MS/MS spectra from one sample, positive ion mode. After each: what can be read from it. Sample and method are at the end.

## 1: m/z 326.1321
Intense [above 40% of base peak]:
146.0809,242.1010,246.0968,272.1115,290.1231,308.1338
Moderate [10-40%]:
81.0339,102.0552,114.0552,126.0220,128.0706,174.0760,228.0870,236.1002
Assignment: Best ion formula, uncertain: C12H21N3NaO6+. Likely class: Carboxylic acids and derivatives. This ion alone may not settle the call. Estimated probability 0.89. tR 84 s.

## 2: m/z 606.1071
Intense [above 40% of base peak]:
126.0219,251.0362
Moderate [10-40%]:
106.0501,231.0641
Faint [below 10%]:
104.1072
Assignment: Small ions: 106.0501 C3H8NO3+. Ranked ion formulas (unconfirmed): C18H30N3O16P2+ (100% of fragment height). tR 86 s.

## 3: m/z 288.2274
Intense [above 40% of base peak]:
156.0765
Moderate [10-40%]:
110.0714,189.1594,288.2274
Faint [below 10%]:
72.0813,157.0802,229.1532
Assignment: Ranked ion formulas (unconfirmed): C14H30N3O3+ (74% of fragment height). The first would be C14H29N3O3 as [M+H]+. Assuming C14H30N3O3+: fragments: 189.1594 C9H21N2O2+, 156.0765 C6H10N3O2+, 110.0714 C5H8N3+, 72.0813 C4H10N+. tR 84 s.

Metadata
Source: Mus musculus
Run details: treatment: high-fat diet
Study: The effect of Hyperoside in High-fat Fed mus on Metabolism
